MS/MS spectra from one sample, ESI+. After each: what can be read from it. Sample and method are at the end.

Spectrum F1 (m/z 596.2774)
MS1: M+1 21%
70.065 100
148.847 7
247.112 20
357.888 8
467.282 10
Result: Small ions: 70.065 C4H8N+. Possible markers: 70.065 (proline immonium). No formula scored well. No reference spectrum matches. Retention 5.9 min. Collision energy 50.

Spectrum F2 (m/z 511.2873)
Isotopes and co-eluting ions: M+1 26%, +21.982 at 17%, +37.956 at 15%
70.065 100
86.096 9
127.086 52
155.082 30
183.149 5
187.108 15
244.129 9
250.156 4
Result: Best ion formula, uncertain: C23H39N6O7+. Retention 6.0 min. Collision energy 50.
Possible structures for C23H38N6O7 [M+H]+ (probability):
  10% CC(C)CC(NC(=O)C1CCCN1C(=O)CN)C(=O)NCC(=O)N1CCCC1C(=O)NC(C)C(=O)O (in silico)
  90% something else
Peak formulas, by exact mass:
  70.065: C4H8N+
  86.096: C5H12N+
  127.086: C6H11N2O+
  155.082: C7H11N2O2+
  183.149: C10H19N2O+
  187.108: C8H15N2O3+
  244.129: C10H18N3O4+

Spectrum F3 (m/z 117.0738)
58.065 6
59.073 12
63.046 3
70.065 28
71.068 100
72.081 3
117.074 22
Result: Ion formula C5H10NO2+; adduct and structure open. The selected precursor is its M+1 isotope peak. Retention 6.0 min. Collision energy 50.

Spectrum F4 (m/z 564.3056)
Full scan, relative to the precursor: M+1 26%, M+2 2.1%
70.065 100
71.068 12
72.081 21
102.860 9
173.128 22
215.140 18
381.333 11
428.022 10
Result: Small ions: 173.128 C8H17N2O2+, 72.081 C4H10N+, 70.065 C4H8N+. Possible markers: 70.065 (proline immonium). No formula scored well. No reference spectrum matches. Retention 6.0 min. Collision energy 50.

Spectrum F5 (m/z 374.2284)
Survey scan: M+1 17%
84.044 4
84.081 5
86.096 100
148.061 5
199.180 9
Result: [M+H]+ of C17H31N3O6; a weak lead is Ile-Ile-Glu, CCC(C)C(N)C(=O)NC(C(=O)NC(CCC(=O)O)C(=O)O)C(C)CC or something close to it. Retention 6.0 min. Collision energy 50.
Possible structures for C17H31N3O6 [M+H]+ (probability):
  16% Ile-Ile-Glu, CCC(C)C(N)C(=O)NC(C(=O)NC(CCC(=O)O)C(=O)O)C(C)CC
  10% Leu-Leu-Glu, CC(C)CC(N)C(=O)NC(CC(C)C)C(=O)NC(CCC(=O)O)C(=O)O
  7% Ile-Leu-Glu, CCC(C)C(N)C(=O)NC(CC(C)C)C(=O)NC(CCC(=O)O)C(=O)O
  5% Leu-Ile-Glu, CCC(C)C(NC(=O)C(N)CC(C)C)C(=O)NC(CCC(=O)O)C(=O)O
  62% something else
Peak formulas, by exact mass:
  84.081: C5H10N+
  86.096: C5H12N+
  148.061: C5H10NO4+
  199.180: C11H23N2O+ loss of C6H9NO5

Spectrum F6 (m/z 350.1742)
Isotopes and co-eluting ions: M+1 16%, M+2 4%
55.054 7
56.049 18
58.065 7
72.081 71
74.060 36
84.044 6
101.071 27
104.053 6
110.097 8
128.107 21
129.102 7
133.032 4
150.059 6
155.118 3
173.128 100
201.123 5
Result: [M+H]+ of C14H27N3O5S; a weak lead is Thr-Val-Met, CSCCC(NC(=O)C(NC(=O)C(N)C(C)O)C(C)C)C(=O)O or something close to it. Retention 5.9 min. Collision energy 50.
Possible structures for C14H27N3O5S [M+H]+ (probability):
  68% Thr-Val-Met, CSCCC(NC(=O)C(NC(=O)C(N)C(C)O)C(C)C)C(=O)O
  5% Val-Thr-Met, CSCCC(NC(=O)C(NC(=O)C(N)C(C)C)C(C)O)C(=O)O
  27% something else
Peak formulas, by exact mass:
  55.054: C4H7+
  56.049: C3H6N+
  58.065: C3H8N+
  72.081: C4H10N+
  74.060: C3H8NO+
  84.044: C4H6NO+
  101.071: C4H9N2O+
  104.053: C4H10NS+
  110.097: C7H12N+
  128.107: C7H14NO+
  129.102: C6H13N2O+
  150.059: C5H12NO2S+
  173.128: C8H17N2O2+ loss of C6H11NO3S
  201.123: C9H17N2O3+ loss of C5H11NO2S

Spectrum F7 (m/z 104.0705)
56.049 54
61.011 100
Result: Ion formula C4H10NO2+; adduct and structure open. This scan alone may not settle the call. Much of the strong signal is not assigned to this ion. The spectrum may be mixed. Retention 6.0 min. Collision energy 50.

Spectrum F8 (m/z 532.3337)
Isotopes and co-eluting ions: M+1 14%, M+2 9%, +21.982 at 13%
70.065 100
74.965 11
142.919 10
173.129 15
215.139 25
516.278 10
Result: Small ions: 173.129 C8H17N2O2+, 70.065 C4H8N+. Possible markers: 70.065 (proline immonium). No formula scored well. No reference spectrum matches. Retention 5.9 min. Collision energy 50.

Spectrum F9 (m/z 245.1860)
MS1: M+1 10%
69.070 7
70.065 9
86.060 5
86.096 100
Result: [M+H]+ of C12H24N2O3; a weak lead is H-Leu-Ile-OH, CCC(C)C(NC(=O)C(N)CC(C)C)C(=O)O or something close to it. Retention 6.0 min. Collision energy 50.
Peak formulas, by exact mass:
  69.070: C5H9+ loss of C7H16N2O3
  70.065: C4H8N+ loss of C8H17NO3
  86.060: C4H8NO+ loss of C8H17NO2
  86.096: C5H12N+ loss of C7H13NO3

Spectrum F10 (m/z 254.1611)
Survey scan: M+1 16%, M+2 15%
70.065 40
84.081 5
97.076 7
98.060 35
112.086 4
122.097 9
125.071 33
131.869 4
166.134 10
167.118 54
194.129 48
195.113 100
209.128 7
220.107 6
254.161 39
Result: [M+H]+ of C11H19N5O2; a weak lead is Verpacamide A, NC(N)=NCCCC1NC(=O)C2CCCN2C1=O or something close to it. Retention 5.9 min. Collision energy 50.
Possible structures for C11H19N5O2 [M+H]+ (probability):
  68% Verpacamide A, NC(N)=NCCCC1NC(=O)C2CCCN2C1=O
  32% something else
Peak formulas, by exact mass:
  70.065: C4H8N+ loss of C7H12N4O2
  84.081: C5H10N+ loss of C6H10N4O2
  97.076: C5H9N2+ loss of C6H11N3O2
  98.060: C5H8NO+ loss of C6H12N4O
  112.086: C5H10N3+ loss of C6H10N2O2
  122.097: C8H12N+ loss of C3H8N4O2
  125.071: C6H9N2O+ loss of C5H11N3O
  166.134: C9H16N3+ loss of C2H4N2O2
  167.118: C9H15N2O+ loss of C2H5N3O
  194.129: C10H16N3O+ loss of CH4N2O
  195.113: C10H15N2O2+ loss of CH5N3
  254.161: C11H20N5O2+ precursor

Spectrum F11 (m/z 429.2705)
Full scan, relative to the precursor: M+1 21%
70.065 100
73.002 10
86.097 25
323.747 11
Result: Best ion formula, uncertain: C20H37N4O6+. Retention 6.0 min. Collision energy 50.
Peak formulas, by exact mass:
  70.065: C4H8N+
  86.097: C5H12N+

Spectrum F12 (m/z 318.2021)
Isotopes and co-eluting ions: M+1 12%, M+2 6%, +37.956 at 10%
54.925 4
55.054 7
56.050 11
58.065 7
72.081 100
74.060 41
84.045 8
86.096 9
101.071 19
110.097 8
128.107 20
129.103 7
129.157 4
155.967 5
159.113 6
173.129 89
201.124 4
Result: [M+H]+ of C14H27N3O5; a weak lead is Thr-Val-Val, CC(C)C(NC(=O)C(NC(=O)C(N)C(C)O)C(C)C)C(=O)O or something close to it. Likely class: Polypeptides. Retention 5.9 min. Collision energy 50.
Possible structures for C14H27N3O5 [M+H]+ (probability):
  59% Thr-Val-Val, CC(C)C(NC(=O)C(NC(=O)C(N)C(C)O)C(C)C)C(=O)O
  41% something else
Peak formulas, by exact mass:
  55.054: C4H7+
  56.050: C3H6N+
  58.065: C3H8N+
  72.081: C4H10N+
  74.060: C3H8NO+
  84.045: C4H6NO+
  86.096: C5H12N+
  101.071: C4H9N2O+
  110.097: C7H12N+
  128.107: C7H14NO+ loss of C7H14N2O4
  129.103: C6H13N2O+ loss of C8H15NO4
  159.113: C7H15N2O2+ loss of C7H13NO3
  173.129: C8H17N2O2+ loss of C6H11NO3
  201.124: C9H17N2O3+ loss of C5H11NO2

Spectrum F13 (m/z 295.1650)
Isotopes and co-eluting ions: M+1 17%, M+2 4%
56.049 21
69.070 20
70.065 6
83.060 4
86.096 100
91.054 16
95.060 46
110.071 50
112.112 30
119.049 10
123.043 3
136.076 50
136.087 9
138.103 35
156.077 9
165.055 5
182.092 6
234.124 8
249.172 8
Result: Likely H-Leu-Tyr-OH, CC(C)CC(N)C(=O)NC(Cc1ccc(O)cc1)C(=O)O or a close isomer (C15H22N2O4, [M+H]+). Retention 6.0 min. Collision energy 50.
Possible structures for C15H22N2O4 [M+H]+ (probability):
  29% H-Leu-Tyr-OH, CC(C)CC(N)C(=O)NC(Cc1ccc(O)cc1)C(=O)O
  14% Ile-Tyr, CCC(C)C(N)C(=O)NC(Cc1ccc(O)cc1)C(=O)O
  57% something else
Peak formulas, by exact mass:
  56.049: C3H6N+
  69.070: C5H9+
  70.065: C4H8N+
  86.096: C5H12N+
  91.054: C7H7+
  95.060: C5H7N2+
  112.112: C7H14N+ loss of C8H9NO4
  119.049: C8H7O+ loss of C7H16N2O3
  136.076: C8H10NO+ loss of C7H13NO3
  165.055: C9H9O3+ loss of C6H14N2O

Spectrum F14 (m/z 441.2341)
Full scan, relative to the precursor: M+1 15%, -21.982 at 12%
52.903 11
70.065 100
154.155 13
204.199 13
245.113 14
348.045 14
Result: C20H33N4O7+; most likely C20H32N4O7 as [M+H]+. No structure assigned. This scan alone may not settle the call. Retention 5.9 min. Collision energy 50.
Peak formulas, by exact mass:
  70.065: C4H8N+
  245.113: C10H17N2O5+ loss of C10H16N2O2

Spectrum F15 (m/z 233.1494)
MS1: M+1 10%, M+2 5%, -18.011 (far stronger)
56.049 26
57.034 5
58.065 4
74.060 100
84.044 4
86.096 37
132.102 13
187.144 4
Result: C10H21N2O4+; most likely C10H20N2O4 as [M+H]+. No structure assigned. Retention 6.0 min. Collision energy 50.
Possible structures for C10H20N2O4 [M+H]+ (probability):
  30% Threonylleucine, CC(C)CC(NC(=O)C(N)C(C)O)C(=O)O
  10% Thr-Ile, CCC(C)C(NC(=O)C(N)C(C)O)C(=O)O
  60% something else
Peak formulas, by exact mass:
  56.049: C3H6N+ loss of C7H15NO4
  57.034: C3H5O+ loss of C7H16N2O3
  58.065: C3H8N+ loss of C7H13NO4
  74.060: C3H8NO+ loss of C7H13NO3
  86.096: C5H12N+ loss of C5H9NO4
  132.102: C6H14NO2+ loss of C4H7NO2
  187.144: C9H19N2O2+ loss of CH2O2

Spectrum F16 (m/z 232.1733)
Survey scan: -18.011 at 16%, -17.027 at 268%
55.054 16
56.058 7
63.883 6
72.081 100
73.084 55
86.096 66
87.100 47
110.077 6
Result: [M+H]+ of C11H22N2O3; a weak lead is ValylIsoleucine, CCC(C)C(NC(=O)C(N)C(C)C)C(=O)O or something close to it. The selected precursor is its M+1 isotope peak. Retention 5.9 min. Collision energy 50.

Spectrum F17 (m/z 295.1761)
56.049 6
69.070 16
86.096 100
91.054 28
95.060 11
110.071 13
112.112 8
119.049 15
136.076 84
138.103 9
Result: C14H23N4O3+; most likely C14H22N4O3 as [M+H]+. No structure assigned. Likely class: Carboxylic acids and derivatives. This scan alone may not settle the call. The spectrum may be mixed. Retention 5.9 min. Collision energy 50.
Peak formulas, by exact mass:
  56.049: C3H6N+
  69.070: C5H9+
  86.096: C5H12N+
  91.054: C7H7+
  95.060: C5H7N2+
  110.071: C5H8N3+ loss of C9H15NO3
  112.112: C7H14N+ loss of C7H9N3O3
  119.049: C8H7O+ loss of C6H16N4O2
  136.076: C8H10NO+ loss of C6H13N3O2
  138.103: C7H12N3+ loss of C7H11NO3

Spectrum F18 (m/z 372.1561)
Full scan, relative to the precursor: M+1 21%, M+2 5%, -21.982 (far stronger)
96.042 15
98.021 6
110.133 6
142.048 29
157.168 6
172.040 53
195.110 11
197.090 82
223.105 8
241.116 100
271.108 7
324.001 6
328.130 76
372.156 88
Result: [M+Na]+ of C14H27N3O5S; a weak lead is Thr-Val-Met, CSCCC(NC(=O)C(NC(=O)C(N)C(C)O)C(C)C)C(=O)O or something close to it. Retention 6.0 min. Collision energy 50.
Possible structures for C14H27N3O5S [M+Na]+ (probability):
  59% Thr-Val-Met, CSCCC(NC(=O)C(NC(=O)C(N)C(C)O)C(C)C)C(=O)O
  41% something else
Peak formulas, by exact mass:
  96.042: C3H7NNaO+
  98.021: C2H5NNaO2+
  142.048: C4H9NNaO3+
  172.040: C5H11NNaO2S+
  195.110: C8H16N2NaO2+ loss of C6H11NO3S
  197.090: C7H14N2NaO3+ loss of C7H13NO2S
  223.105: C9H16N2NaO3+ loss of C5H11NO2S
  241.116: C9H18N2NaO4+ loss of C5H9NOS
  271.108: C10H20N2NaO3S+ loss of C4H7NO2
  328.130: C12H23N3NaO4S+ loss of C2H4O
  372.156: C14H27N3NaO5S+ precursor

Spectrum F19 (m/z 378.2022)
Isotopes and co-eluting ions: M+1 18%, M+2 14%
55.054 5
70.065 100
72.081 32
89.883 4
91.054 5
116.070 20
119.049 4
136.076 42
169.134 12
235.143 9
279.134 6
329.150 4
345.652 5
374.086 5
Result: [M+H]+ of C19H27N3O5; a weak lead is Tyr-Val-Pro, CC(C)C(NC(=O)C(N)Cc1ccc(O)cc1)C(=O)N1CCCC1C(=O)O or something close to it. Retention 6.0 min. Collision energy 50.
Possible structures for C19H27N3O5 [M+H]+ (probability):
  27% Val-Tyr-Pro, CC(C)C(N)C(=O)NC(Cc1ccc(O)cc1)C(=O)N1CCCC1C(=O)O
  20% Tyr-Val-Pro, CC(C)C(NC(=O)C(N)Cc1ccc(O)cc1)C(=O)N1CCCC1C(=O)O
  53% something else
Peak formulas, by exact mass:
  55.054: C4H7+
  70.065: C4H8N+
  72.081: C4H10N+
  91.054: C7H7+
  116.070: C5H10NO2+
  119.049: C8H7O+
  136.076: C8H10NO+
  169.134: C9H17N2O+
  235.143: C13H19N2O2+ loss of C6H9NO3
  279.134: C14H19N2O4+ loss of C5H9NO
  329.150: C18H21N2O4+ loss of CH7NO

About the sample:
Source: Escherichia coli
Mass spectrometer: Thermo Orbitrap Exploris 240
Time: 0 h
Strain: clinical isolate
Material: culture supernatant
Dose: 4x MIC
Dataset: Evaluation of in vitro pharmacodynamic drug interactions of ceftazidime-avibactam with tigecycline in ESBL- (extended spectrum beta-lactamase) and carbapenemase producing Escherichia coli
